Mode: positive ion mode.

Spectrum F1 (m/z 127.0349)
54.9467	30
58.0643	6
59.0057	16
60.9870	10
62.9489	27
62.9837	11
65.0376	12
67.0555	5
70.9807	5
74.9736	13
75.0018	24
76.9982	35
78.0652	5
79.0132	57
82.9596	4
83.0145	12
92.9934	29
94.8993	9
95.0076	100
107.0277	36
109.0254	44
Reads as magnesium adduct ion (MgC3H7N2O2+). tR 18.1 min.

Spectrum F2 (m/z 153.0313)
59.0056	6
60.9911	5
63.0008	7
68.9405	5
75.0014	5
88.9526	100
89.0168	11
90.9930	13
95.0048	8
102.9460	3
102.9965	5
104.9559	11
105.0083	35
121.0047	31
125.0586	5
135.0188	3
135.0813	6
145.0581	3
Mass differences fit CH4O to 121.0047. Ion formula probably C4H10O4P+. Much of the strong signal is not assigned to this ion. tR 18.0 min.

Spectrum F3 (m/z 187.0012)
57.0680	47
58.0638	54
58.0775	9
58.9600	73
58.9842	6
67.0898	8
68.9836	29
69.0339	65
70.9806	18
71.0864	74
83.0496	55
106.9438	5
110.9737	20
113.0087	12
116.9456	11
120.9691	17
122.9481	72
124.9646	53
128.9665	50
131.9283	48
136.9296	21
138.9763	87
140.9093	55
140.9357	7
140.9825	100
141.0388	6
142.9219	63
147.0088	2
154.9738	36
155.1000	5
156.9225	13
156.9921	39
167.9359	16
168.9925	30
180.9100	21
Likely inorganic or metal-containing ion. A better scan would help confirm this. tR 18.1 min.

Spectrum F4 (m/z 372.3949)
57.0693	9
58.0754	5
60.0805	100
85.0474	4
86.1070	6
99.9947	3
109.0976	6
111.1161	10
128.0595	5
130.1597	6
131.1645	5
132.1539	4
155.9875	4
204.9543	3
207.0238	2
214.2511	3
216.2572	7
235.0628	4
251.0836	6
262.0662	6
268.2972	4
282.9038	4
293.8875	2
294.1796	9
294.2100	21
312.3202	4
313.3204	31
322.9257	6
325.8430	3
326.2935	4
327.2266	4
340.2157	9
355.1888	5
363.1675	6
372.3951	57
Mass differences fit C3H9N to 313.3204. tR 18.0 min.

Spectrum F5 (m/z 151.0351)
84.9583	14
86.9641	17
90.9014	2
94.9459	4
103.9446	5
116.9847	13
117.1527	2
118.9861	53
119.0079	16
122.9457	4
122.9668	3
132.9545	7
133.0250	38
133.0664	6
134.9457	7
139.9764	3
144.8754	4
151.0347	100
Mass differences fit H2O to 133.0250, CH4O to 119.0079. Ion formula probably C3H7N2O5+. A better scan would help confirm this. tR 18.1 min.

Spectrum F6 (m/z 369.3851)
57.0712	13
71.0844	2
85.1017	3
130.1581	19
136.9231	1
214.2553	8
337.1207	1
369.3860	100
[M+H]+ of C23H48N2O; a weak lead is 1-octyl-3-tetradecylurea, CCCCCCCCCCCCCCNC(=O)NCCCCCCCC or something close to it. Class: Organic carbonic acids and derivatives. tR 18.1 min.
Candidates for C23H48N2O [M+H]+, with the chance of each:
1-octyl-3-tetradecylurea, CCCCCCCCCCCCCCNC(=O)NCCCCCCCC, p=0.34
other, p=0.66

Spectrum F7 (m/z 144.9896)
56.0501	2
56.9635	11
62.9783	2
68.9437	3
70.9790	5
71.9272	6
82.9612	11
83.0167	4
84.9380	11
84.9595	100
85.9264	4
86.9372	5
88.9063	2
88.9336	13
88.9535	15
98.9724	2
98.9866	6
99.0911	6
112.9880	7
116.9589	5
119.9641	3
Likely inorganic or metal-containing ion. tR 18.1 min.

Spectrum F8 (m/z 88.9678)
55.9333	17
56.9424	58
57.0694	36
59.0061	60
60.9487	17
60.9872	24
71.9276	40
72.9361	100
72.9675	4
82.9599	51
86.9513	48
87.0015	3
Likely inorganic or metal-containing ion. tR 18.0 min.

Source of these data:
Species: Mus musculus
Instrument: 6545 Q-TOF LC/MS
Preparation in this study: BALF extracted with chloroform-methanol-water (1:3:1); LC-MS/MS on Agilent 6545 Q-TOF, Poroshell 120 SB-C18 column (2.1x100 mm, 2.7 um), positive mode.
Run details: treatment: LPS ARDS plus IL4 engineered EVs; material: bronchoalveolar lavage fluid; extract: chloroform-methanol-water (1:3:1); health: ARDS model; latitude and longitude as deposited: 40.00 N, 83.02 W
Data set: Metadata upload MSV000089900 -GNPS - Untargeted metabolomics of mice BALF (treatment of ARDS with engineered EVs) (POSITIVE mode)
